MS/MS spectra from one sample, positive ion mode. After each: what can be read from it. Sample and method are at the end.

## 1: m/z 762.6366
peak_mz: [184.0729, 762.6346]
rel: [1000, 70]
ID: Probably PC O-35:0, C43H88NO7P, as [M+H]+. This scan alone may not settle the call. Estimated probability 0.75.
Peak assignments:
- m/z 184.0729 C5H15NO4P+
- m/z 762.6346 C43H89NO7P+ (precursor)

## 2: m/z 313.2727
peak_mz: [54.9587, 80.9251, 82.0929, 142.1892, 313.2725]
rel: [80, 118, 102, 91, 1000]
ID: Best ion formula, uncertain: C19H37O3+. May be an in-source fragment.

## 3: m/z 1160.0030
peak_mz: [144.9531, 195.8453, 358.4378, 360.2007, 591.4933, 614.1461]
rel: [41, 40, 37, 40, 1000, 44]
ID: Ion formula C70H136NaO10+; adduct and structure open. Another ion of the same compound would help confirm this. Some main peaks are unassigned, so the spectrum may be mixed.

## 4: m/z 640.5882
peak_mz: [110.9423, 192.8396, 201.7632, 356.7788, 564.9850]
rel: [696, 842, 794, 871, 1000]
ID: Best ion formula, uncertain: C39H78NO5+. Some main peaks are unassigned, so the spectrum may be mixed.

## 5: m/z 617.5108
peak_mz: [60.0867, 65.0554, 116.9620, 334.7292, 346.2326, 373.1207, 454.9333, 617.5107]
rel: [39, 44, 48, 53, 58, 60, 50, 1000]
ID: Ion formula C37H70NaO5+; adduct and structure open. Another ion of the same compound would help confirm this.

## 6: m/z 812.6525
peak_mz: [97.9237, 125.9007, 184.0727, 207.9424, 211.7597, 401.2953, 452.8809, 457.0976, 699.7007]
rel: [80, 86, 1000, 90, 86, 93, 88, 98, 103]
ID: Best ion formula, uncertain: C47H91NO7P+. Likely class: Glycerophospholipids. Estimated probability 0.75.
Peak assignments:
- m/z 184.0727 C5H15NO4P+

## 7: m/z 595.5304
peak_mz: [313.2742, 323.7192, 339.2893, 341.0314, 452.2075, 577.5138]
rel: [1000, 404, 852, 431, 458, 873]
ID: Best ion formula, uncertain: C37H71O5+. Another ion of the same compound would help confirm this.

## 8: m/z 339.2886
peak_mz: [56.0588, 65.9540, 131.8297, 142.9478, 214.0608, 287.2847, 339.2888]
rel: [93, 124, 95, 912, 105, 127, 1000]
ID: Ion formula C21H39O3+; adduct and structure open. May be an in-source fragment. Some main peaks are unassigned, so the spectrum may be mixed.

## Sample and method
Species: Homo sapiens
MS platform: Thermo Q Exactive Orbitrap
Material: prostate cancer cells
Genotype: empty vector control
Extract: butanol-methanol 1:1
Strain: CWR22res
Sample metadata: chromatography: Reversed phase; Acquity CSH C18 (100 x 2.1mm, 1.7um); condition: CWR22res_EV
Study: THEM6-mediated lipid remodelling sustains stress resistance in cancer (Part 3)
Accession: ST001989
